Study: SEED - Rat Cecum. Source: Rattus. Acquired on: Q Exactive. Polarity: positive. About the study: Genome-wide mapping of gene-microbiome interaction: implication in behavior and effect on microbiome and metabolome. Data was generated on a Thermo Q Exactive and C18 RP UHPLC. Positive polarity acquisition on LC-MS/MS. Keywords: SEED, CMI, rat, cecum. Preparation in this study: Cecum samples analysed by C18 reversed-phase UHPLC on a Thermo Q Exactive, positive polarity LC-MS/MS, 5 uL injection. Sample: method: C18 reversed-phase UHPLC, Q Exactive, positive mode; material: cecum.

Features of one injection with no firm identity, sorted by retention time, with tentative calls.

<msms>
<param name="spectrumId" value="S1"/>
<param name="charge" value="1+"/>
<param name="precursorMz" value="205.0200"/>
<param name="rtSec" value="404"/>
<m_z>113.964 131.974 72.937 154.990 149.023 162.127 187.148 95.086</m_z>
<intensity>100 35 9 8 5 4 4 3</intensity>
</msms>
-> Reads as inorganic or metal-containing ion. Confidence 0.80.

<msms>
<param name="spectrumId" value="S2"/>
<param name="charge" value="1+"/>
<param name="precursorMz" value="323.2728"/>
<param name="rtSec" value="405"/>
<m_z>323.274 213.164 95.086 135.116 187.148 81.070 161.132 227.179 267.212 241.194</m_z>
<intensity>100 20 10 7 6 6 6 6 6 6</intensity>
<annotation>"C24H35+ (precursor)" "C16H21+ loss of C8H14" "C7H11+" "C10H15+ loss of C14H20" "C14H19+ loss of C10H16" "C6H9+" "C12H17+ loss of C12H18" "C17H23+ loss of C7H12" "" "C18H25+ loss of C6H10"</annotation>
</msms>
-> Ion formula probably C24H35+. Confidence 0.88.

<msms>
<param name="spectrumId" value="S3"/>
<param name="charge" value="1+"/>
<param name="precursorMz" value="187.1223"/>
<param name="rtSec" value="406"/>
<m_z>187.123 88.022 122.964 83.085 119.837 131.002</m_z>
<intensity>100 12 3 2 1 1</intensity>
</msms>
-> Ion formula probably C12H15N2+. A better scan would help confirm this.

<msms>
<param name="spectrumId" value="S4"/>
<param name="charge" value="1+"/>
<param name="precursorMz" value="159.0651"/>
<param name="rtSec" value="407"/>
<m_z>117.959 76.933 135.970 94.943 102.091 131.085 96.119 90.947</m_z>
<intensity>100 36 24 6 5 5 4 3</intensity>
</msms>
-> Reads as inorganic or metal-containing ion. Confidence 0.80.

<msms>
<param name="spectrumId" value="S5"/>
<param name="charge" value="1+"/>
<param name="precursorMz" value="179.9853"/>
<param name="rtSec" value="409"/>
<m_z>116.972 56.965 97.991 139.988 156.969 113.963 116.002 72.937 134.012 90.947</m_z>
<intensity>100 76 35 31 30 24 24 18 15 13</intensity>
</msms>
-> Reads as inorganic or metal-containing ion. Confidence 0.80.

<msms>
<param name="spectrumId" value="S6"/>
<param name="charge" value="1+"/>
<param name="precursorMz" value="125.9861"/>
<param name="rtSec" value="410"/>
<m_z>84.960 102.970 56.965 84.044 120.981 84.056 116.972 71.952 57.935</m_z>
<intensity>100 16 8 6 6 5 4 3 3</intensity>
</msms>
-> Reads as calcium adduct ion (CaC3H4NO2+). Confidence 0.65.

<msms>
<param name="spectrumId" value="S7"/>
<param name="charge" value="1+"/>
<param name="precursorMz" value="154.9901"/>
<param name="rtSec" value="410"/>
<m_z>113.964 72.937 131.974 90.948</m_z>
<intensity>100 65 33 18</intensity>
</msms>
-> Reads as inorganic or metal-containing ion. Confidence 0.80.

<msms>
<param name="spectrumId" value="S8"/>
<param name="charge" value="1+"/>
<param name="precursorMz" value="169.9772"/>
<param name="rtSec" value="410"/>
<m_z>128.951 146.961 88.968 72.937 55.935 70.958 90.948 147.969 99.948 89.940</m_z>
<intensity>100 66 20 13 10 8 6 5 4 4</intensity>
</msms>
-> Reads as inorganic or metal-containing ion. Confidence 0.80.

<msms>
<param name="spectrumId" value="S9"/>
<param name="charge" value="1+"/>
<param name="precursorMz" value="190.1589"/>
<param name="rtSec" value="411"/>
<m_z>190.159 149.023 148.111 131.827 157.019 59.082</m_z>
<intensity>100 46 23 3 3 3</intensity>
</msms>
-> Ion formula probably C13H20N+.

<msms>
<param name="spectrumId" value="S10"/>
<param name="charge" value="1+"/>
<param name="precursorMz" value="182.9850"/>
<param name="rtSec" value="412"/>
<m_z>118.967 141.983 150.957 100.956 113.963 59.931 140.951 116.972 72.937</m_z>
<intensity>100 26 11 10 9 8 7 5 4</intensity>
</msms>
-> Reads as inorganic or metal-containing ion. Confidence 0.80.

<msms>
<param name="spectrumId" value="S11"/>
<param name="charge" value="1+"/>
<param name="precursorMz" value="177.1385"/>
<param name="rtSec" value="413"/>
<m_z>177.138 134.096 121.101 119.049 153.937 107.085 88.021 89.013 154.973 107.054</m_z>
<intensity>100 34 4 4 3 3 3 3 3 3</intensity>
<annotation>"C11H17N2+ (precursor)" "C9H12N+ loss of C2H5N" "C9H13+ loss of C2H4N2" "" "" "C8H11+ loss of C3H6N2" "" "" "" ""</annotation>
</msms>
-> Likely formula C11H16N2 ([M+H]+, ion C11H17N2+). Confidence 0.85.
Possible structures for C11H16N2 [M+H]+ (probability): 1-(3-Methylphenyl)piperazine, Cc1cccc(N2CCNCC2)c1: 0.20 | 1-(4-methylphenyl)piperazine, Cc1ccc(N2CCNCC2)cc1: 0.05 | Ortho-Methylphenylpiperazine, Cc1ccccc1N1CCNCC1: 0.03 | 1-methyl-3-phenylpiperazine, CN1CCNC(c2ccccc2)C1: 0.03 | something else: 0.69

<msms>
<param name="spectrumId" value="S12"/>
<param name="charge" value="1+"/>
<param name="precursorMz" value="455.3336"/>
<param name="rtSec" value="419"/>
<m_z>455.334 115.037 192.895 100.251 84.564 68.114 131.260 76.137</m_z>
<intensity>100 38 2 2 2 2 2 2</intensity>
<annotation>"C24H48NaO6+ (precursor)" "C3H8NaO3+" "" "" "" "" "" ""</annotation>
</msms>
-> The ion is C24H48NaO6+. Likely class: Fatty Acyls. A better scan would help confirm this. Confidence 0.97.

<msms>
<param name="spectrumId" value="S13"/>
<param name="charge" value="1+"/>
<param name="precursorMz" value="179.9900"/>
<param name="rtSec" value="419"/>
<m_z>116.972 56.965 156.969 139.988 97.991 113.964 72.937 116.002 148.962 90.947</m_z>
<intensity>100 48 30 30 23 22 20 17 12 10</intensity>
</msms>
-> Reads as inorganic or metal-containing ion. Confidence 0.80.

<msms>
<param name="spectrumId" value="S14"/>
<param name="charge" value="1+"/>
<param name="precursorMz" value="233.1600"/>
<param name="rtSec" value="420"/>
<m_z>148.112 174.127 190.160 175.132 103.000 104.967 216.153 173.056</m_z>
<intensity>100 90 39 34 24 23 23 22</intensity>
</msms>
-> No confident match or formula.

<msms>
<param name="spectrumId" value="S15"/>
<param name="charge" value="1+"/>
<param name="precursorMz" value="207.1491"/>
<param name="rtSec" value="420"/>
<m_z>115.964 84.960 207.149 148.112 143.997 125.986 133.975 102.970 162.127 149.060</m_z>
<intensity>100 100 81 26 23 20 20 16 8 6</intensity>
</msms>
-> Small ions: 162.127 C11H16N+, 148.112 C10H14N+.

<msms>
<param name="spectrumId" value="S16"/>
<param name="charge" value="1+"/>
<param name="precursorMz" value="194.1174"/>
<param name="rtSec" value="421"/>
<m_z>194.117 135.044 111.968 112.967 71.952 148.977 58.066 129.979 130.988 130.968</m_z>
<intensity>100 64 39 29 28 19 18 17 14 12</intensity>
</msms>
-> Likely formula C11H16NO2 ([M]+, ion C11H16NO2+).

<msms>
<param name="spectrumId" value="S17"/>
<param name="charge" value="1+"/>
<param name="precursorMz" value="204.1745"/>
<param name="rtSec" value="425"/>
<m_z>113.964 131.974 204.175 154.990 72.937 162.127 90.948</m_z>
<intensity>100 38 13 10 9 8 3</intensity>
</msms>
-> The ion is C14H22N+. This ion alone may not settle the call. Much of the strong signal is not assigned to this ion.

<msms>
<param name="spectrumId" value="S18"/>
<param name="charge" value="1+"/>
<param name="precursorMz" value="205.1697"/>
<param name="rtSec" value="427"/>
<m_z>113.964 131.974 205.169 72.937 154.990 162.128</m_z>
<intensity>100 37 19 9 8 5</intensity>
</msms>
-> Ion formula probably C13H21N2+. The call may need more than this one scan. Much of the strong signal is not assigned to this ion.

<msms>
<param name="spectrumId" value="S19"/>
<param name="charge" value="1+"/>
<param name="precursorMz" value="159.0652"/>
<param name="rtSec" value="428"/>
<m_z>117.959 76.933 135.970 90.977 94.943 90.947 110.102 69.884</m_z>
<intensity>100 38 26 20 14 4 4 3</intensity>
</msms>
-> Reads as inorganic or metal-containing ion. Confidence 0.80.

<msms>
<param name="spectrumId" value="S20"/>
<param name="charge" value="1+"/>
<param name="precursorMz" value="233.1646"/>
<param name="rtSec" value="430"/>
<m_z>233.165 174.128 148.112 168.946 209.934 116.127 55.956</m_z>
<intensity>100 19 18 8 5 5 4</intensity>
<annotation>"C14H21N2O+ (precursor)" "C12H16N+ loss of C2H5NO" "C10H14N+ loss of C4H7NO" "" "" "" ""</annotation>
</msms>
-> The ion is C14H21N2O+. A better scan would help confirm this. Confidence 0.97.
Possible structures for C14H20N2O [M+H]+ (probability): N-(1-benzylpiperidin-4-yl)acetamide, CC(=O)NC1CCN(Cc2ccccc2)CC1: 0.06 | N-[(4-phenylpiperidin-4-yl)methyl]acetamide, CC(=O)NCC1(c2ccccc2)CCNCC1: 0.05 | something else: 0.89

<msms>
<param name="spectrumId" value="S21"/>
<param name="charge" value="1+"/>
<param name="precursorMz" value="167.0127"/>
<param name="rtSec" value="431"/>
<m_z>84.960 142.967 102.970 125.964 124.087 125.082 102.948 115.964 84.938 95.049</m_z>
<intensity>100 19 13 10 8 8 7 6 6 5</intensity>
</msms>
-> Reads as inorganic or metal-containing ion. Confidence 0.80.

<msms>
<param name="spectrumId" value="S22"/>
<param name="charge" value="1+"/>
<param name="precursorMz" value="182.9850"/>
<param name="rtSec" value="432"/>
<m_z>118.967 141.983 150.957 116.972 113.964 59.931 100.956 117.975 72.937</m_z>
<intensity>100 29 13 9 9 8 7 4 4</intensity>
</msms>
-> Reads as inorganic or metal-containing ion. Confidence 0.80.

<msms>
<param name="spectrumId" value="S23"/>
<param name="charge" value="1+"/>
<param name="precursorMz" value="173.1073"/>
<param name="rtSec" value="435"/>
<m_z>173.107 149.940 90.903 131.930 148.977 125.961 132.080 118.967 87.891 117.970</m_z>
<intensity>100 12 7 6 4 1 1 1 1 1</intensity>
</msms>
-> Reads as inorganic or metal-containing ion. Confidence 0.80.

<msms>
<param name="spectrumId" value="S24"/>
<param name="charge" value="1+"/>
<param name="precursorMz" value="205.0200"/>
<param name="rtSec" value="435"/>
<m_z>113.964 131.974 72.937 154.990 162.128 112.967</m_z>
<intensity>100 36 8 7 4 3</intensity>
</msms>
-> Reads as inorganic or metal-containing ion. Confidence 0.80.

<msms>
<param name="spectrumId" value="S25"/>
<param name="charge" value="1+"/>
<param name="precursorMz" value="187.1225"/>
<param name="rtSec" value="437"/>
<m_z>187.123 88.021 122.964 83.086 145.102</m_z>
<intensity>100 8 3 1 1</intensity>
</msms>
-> Ion formula probably C12H15N2+. A better scan would help confirm this.

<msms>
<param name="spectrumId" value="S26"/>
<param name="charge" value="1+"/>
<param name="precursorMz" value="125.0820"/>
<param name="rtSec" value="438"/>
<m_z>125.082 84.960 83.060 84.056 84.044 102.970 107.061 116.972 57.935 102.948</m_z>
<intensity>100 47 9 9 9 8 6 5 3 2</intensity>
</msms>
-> Likely formula C5H8N4 ([M+H]+, ion C5H9N4+).

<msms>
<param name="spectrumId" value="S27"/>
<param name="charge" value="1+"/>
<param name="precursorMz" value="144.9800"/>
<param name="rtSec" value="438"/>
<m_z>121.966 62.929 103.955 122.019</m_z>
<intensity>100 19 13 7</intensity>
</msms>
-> Reads as inorganic or metal-containing ion. A better scan would help confirm this. Confidence 0.78.

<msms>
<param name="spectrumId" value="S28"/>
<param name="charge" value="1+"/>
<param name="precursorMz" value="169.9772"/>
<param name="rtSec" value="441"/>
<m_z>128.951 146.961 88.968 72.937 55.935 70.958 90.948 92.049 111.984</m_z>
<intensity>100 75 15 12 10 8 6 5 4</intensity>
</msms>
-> Reads as inorganic or metal-containing ion. Confidence 0.80.

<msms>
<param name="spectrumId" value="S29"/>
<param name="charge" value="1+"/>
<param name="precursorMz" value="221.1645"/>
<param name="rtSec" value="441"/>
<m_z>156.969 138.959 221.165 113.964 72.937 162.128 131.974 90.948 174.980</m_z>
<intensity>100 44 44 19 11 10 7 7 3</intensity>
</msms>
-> Reads as inorganic or metal-containing ion. Confidence 0.80.

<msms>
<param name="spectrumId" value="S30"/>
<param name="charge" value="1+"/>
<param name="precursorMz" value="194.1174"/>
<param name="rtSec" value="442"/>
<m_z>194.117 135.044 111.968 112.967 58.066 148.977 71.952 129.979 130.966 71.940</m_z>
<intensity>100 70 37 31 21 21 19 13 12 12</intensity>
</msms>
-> Likely formula C11H16NO2 ([M]+, ion C11H16NO2+).

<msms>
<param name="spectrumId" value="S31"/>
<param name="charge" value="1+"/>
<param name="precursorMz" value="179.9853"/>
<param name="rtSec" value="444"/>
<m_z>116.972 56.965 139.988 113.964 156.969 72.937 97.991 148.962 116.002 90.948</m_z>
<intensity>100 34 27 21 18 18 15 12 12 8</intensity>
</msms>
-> Reads as inorganic or metal-containing ion. Confidence 0.80.

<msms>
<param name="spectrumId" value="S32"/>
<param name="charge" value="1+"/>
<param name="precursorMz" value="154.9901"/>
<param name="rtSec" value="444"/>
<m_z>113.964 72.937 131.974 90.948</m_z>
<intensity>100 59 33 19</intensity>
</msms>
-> Reads as inorganic or metal-containing ion. Confidence 0.80.

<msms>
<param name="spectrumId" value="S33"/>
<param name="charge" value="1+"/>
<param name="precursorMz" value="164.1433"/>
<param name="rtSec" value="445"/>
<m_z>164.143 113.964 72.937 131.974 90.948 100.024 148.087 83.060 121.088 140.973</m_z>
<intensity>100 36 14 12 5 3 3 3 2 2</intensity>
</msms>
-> Reads as inorganic or metal-containing ion. Confidence 0.80.

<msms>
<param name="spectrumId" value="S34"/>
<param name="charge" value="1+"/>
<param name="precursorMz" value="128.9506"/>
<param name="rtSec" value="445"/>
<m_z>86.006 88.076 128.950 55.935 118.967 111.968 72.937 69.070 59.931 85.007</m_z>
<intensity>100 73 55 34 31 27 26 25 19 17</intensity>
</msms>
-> Reads as iron adduct ion (FeC2H3NO2+). A better scan would help confirm this. Confidence 0.95.
